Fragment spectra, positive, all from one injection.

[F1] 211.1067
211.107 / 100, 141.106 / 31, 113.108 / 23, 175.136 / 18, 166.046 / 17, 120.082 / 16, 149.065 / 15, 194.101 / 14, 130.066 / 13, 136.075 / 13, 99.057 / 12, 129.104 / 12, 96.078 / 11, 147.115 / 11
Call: Ion formula probably C10H15N2O3+. A better scan would help confirm this. Retention 1.3 min.

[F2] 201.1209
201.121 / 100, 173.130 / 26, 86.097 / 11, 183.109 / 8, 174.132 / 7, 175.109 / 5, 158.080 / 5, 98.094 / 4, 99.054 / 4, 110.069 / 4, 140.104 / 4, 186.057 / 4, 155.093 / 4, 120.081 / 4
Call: Likely formula C9H16N2O3 ([M+H]+, ion C9H17N2O3+). Class: Carboxylic acids and derivatives. A better scan would help confirm this. Estimated probability 0.86. Retention 1.3 min.
Structure candidates for C9H16N2O3 [M+H]+, most likely first: CC(C)CC1N=C(O)C(CO)N=C1O 28% | Cyclo-(Ile-Ser), CCC(C)C1NC(=O)C(CO)NC1=O 21% | none of these 51%

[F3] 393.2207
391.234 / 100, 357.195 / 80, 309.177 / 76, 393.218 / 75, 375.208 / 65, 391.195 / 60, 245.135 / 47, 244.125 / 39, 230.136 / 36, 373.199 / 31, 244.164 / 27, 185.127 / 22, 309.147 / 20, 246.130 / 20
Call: Ion formula probably C17H33N2O8+. A better scan would help confirm this. Estimated probability 0.73. Retention 1.3 min.

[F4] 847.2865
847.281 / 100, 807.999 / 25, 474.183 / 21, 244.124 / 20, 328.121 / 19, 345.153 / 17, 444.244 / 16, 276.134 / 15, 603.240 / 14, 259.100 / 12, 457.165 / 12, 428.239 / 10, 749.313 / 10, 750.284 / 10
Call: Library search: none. No formula scored well. Losses from the precursor: H3PO4 to 749.313. Retention 1.3 min.

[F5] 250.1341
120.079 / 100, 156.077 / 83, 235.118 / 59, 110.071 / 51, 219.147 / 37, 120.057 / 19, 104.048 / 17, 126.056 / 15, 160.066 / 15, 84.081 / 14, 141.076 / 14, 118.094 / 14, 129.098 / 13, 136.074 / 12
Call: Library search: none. No formula scored well. Losses from the precursor: C5H8O4 to 118.094. Low-mass fragments fit 84.081 C5H10N+. Retention 1.3 min.

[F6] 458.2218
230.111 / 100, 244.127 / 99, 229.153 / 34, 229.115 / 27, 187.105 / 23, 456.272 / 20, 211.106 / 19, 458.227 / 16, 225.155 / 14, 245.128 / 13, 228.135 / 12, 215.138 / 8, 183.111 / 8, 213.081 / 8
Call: Likely formula C19H31N5O8 ([M+H]+, ion C19H32N5O8+). Estimated probability 0.77. Retention 1.3 min.
Structure candidates for C19H31N5O8 [M+H]+, most likely first: CC(C)C(NC(=O)C(N)CCC(=O)O)C(=O)N1CCCC1C(=O)NC(CC(N)=O)C(=O)O (in silico) 16% | none of these 84%

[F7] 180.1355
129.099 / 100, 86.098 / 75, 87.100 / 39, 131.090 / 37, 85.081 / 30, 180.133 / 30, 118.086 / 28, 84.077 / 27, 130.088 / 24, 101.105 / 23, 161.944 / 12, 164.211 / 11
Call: Ion formula probably C11H18NO+. A better scan would help confirm this. Much of the strong signal is not assigned to this ion. Retention 1.4 min.

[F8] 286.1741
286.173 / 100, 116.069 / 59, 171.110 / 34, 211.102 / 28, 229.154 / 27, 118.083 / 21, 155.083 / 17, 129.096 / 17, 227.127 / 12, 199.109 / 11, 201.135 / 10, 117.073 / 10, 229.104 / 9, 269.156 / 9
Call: Ion formula probably C13H24N3O4+. A better scan would help confirm this. Retention 1.5 min.

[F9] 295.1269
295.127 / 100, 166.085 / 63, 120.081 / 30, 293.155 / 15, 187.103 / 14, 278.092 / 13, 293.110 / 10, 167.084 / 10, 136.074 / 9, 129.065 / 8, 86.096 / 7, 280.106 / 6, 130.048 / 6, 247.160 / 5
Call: Fragments: 167.084 C13H11+, 166.085 C9H12NO2+, 120.081 C8H10N+. Tentatively Glutamylphenylalanine, NC(CCC(=O)NC(Cc1ccccc1)C(=O)O)C(=O)O or a related isomer (C14H18N2O5, [M+H]+). Estimated probability 0.56. Retention 1.5 min.
Structure candidates for C14H18N2O5 [M+H]+, most likely first: Glutamylphenylalanine, NC(CCC(=O)NC(Cc1ccccc1)C(=O)O)C(=O)O 35% | 4-amino-4-[(1-carboxy-2-phenylethyl)carbamoyl]butanoic acid, NC(CCC(=O)O)C(=O)NC(Cc1ccccc1)C(=O)O 4% | none of these 61%

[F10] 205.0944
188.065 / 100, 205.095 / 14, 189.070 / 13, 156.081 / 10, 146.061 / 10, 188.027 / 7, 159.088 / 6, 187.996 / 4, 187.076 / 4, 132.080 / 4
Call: Ion formula C11H13N2O2+; adduct and structure open. A better scan would help confirm this. Retention 1.5 min.

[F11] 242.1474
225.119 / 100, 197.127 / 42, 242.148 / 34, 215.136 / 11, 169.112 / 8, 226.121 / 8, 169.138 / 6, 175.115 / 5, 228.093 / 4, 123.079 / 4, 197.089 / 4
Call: Ion formula probably C11H20N3O3+. A better scan would help confirm this. Retention 1.5 min.

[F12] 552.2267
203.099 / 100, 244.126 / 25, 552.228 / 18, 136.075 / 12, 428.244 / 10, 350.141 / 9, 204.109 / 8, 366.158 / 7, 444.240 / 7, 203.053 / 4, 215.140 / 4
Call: Likely formula C24H33N5O10 ([M+H]+, ion C24H34N5O10+). A better scan would help confirm this. Estimated probability 0.93. Retention 1.5 min.
Structure candidates for C24H33N5O10 [M+H]+, most likely first: CC(NC(=O)C(N)CC(=O)O)C(=O)NC(Cc1ccc(O)cc1)C(=O)N1CCCC1C(=O)NC(CO)C(=O)O 49% | none of these 51%

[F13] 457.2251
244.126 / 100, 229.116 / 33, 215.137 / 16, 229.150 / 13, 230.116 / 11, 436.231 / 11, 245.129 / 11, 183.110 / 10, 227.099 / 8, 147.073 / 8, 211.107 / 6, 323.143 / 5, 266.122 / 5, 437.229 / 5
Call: Ion formula probably C20H33N4O8+. This ion alone may not settle the call. Estimated probability 0.57. Retention 1.5 min.

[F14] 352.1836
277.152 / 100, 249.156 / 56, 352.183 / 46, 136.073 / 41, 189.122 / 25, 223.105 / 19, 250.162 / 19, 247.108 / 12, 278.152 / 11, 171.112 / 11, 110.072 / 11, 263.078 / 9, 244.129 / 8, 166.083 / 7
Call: Fragments: 277.152 C15H21N2O3+, 247.108 C13H15N2O3+, 223.105 C11H15N2O3+, 189.122 C8H17N2O3+. Tentatively Tyr-Leu-Gly, CC(C)CC(NC(=O)C(N)Cc1ccc(O)cc1)C(=O)NCC(=O)O or a related isomer (C17H25N3O5, [M+H]+). Estimated probability 0.50. Retention 1.5 min.
Structure candidates for C17H25N3O5 [M+H]+, most likely first: Tyr-Leu-Gly, CC(C)CC(NC(=O)C(N)Cc1ccc(O)cc1)C(=O)NCC(=O)O 14% | Tyr-Ile-Gly, CCC(C)C(NC(=O)C(N)Cc1ccc(O)cc1)C(=O)NCC(=O)O 5% | none of these 81%

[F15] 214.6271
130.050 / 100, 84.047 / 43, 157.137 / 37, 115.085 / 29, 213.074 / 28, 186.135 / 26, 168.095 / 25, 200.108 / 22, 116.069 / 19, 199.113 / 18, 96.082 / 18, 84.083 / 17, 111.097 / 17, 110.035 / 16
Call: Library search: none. No formula scored well. Retention 1.5 min.

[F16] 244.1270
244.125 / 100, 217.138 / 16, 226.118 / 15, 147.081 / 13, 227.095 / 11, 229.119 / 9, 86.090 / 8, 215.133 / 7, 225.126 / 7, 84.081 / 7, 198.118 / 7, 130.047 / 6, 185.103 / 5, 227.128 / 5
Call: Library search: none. No formula scored well. Losses from the precursor: H2O to 226.118. Low-mass fragments fit 84.081 C5H10N+. Retention 1.5 min.

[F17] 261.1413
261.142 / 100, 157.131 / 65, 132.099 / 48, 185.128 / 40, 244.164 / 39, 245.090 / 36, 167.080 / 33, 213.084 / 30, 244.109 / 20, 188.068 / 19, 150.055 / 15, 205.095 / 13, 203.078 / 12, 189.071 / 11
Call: Ion formula C11H21N2O5+; adduct and structure open. A better scan would help confirm this. Retention 1.6 min.

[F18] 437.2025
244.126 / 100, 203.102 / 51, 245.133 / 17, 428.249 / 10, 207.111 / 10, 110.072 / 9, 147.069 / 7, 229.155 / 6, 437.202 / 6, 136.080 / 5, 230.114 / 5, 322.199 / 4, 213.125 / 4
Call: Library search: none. Tentative formulas, best first: C20H29N4O7+ 0.26. Retention 1.6 min.

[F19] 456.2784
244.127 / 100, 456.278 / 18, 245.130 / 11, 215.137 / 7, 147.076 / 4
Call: Likely formula C21H37N5O6 ([M+H]+, ion C21H38N5O6+). Estimated probability 0.74. Retention 1.6 min.
Structure candidates for C21H37N5O6 [M+H]+, most likely first: CCC(C)C(N)C(=O)NC(C(=O)N1CCCC1C(=O)NC(CCC(N)=O)C(=O)O)C(C)C (in silico) 6% | CC(C)CC(N)C(=O)NC(C(=O)N1CCCC1C(=O)NC(CCC(N)=O)C(=O)O)C(C)C (in silico) 4% | none of these 90%

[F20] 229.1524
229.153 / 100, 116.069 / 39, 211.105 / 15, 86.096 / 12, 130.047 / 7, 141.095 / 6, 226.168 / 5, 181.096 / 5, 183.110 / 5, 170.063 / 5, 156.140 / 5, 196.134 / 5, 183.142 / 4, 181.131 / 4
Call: Likely formula C11H20N2O3 ([M+H]+, ion C11H21N2O3+). Class: Carboxylic acids and derivatives. A better scan would help confirm this. Estimated probability 0.90. Retention 1.7 min.
Structure candidates for C11H20N2O3 [M+H]+, most likely first: Leucylproline, CC(C)CC(N)C(=O)N1CCCC1C(=O)O 27% | H-Ile-Pro-OH, CCC(C)C(N)C(=O)N1CCCC1C(=O)O 14% | none of these 59%

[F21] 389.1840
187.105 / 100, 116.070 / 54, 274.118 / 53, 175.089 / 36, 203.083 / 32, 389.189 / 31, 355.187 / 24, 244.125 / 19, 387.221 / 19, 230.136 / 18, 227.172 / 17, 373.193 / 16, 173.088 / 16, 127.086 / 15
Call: Likely formula C16H28N4O5S ([M+H]+, ion C16H29N4O5S+). Class: Polypeptides. Estimated probability 0.79. Retention 1.7 min.
Structure candidates for C16H28N4O5S [M+H]+, most likely first: CSCCC(NC(=O)C(C)N)C(=O)NC(C)C(=O)N1CCCC1C(=O)O (in silico) 8% | CSCCC(N)C(=O)NC(C)C(=O)NC(C)C(=O)N1CCCC1C(=O)O (in silico) 3% | none of these 89%

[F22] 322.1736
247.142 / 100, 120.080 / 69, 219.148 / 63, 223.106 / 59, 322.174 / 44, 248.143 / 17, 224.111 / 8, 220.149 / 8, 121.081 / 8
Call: Fragment formulas: 247.142 C14H19N2O2+, 223.106 C11H15N2O3+, 219.148 C13H19N2O+, 120.080 C8H10N+. [M+H]+ of C16H23N3O4; probably Val-Phe-Gly, CC(C)C(N)C(=O)NC(Cc1ccccc1)C(=O)NCC(=O)O or a near isomer. Class: Polypeptides. Estimated probability 0.77. Retention 1.7 min.
Structure candidates for C16H23N3O4 [M+H]+, most likely first: Val-Phe-Gly, CC(C)C(N)C(=O)NC(Cc1ccccc1)C(=O)NCC(=O)O 77% | none of these 23%

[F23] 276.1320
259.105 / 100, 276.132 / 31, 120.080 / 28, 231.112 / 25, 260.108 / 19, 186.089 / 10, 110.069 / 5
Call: Main product ions: 259.105 C14H15N2O3+, 231.112 C13H15N2O2+, 186.089 C7H12N3O3+, 120.080 C8H10N+. Tentatively Cyclo(S-Phe-S-Gln), NC(=O)CCC1NC(=O)C(Cc2ccccc2)NC1=O or a related isomer (C14H17N3O3, [M+H]+). Estimated probability 0.62. Retention 1.7 min.
Structure candidates for C14H17N3O3 [M+H]+, most likely first: Cyclo(S-Phe-S-Gln), NC(=O)CCC1NC(=O)C(Cc2ccccc2)NC1=O 62% | none of these 38%

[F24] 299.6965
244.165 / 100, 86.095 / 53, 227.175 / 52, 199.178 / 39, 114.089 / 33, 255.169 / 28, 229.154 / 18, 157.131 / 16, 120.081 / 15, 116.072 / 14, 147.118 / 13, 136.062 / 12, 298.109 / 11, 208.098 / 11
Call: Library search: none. No formula scored well. Low-mass fragments fit 86.095 C5H12N+. Retention 1.7 min.

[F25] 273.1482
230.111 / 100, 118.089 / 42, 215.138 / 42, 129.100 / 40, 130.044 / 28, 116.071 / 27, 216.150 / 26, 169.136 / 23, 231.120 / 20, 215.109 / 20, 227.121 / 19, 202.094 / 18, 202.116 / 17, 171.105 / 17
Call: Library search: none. No formula scored well. Retention 1.7 min.

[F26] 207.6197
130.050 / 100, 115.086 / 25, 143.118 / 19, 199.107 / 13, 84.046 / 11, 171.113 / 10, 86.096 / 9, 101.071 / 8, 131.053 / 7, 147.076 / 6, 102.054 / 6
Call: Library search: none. No formula scored well. Retention 1.7 min.

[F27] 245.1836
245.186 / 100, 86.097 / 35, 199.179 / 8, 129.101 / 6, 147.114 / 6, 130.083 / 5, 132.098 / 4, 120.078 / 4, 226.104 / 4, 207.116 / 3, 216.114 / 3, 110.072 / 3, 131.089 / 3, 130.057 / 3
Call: Likely formula C12H24N2O3 ([M+H]+, ion C12H25N2O3+). Class: Carboxylic acids and derivatives. Estimated probability 0.86. Retention 1.8 min.
Structure candidates for C12H24N2O3 [M+H]+, most likely first: Leucylleucine, CC(C)CC(N)C(=O)NC(CC(C)C)C(=O)O 7% | H-Leu-Ile-OH, CCC(C)C(NC(=O)C(N)CC(C)C)C(=O)O 4% | none of these 89%

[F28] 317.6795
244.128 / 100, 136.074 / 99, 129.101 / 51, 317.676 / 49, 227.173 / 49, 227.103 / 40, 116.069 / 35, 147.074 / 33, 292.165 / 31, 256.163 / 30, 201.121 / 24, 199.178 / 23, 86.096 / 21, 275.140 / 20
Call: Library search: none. No formula scored well. Low-mass fragments fit 116.069 C5H10NO2+, 86.096 C5H12N+. Retention 1.8 min.

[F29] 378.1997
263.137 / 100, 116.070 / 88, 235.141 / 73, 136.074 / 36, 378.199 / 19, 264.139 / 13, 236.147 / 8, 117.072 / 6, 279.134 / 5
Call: Tentatively Val-Tyr-Pro, CC(C)C(N)C(=O)NC(Cc1ccc(O)cc1)C(=O)N1CCCC1C(=O)O or a related isomer (C19H27N3O5, [M+H]+). Estimated probability 0.50. Retention 1.9 min.
Structure candidates for C19H27N3O5 [M+H]+, most likely first: Val-Tyr-Pro, CC(C)C(N)C(=O)NC(Cc1ccc(O)cc1)C(=O)N1CCCC1C(=O)O 13% | Tyr-Val-Pro, CC(C)C(NC(=O)C(N)Cc1ccc(O)cc1)C(=O)N1CCCC1C(=O)O 4% | none of these 83%

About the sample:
Organism or sample type: Staphylococcus saprophyticus
Acquired on: maXis
Medium: Tryptic Soy Broth
Setting: healthy human skin isolate
Extract: methanol
Material: bacterial culture supernatant extract
Title: Staphylococcus healthy skin isolates
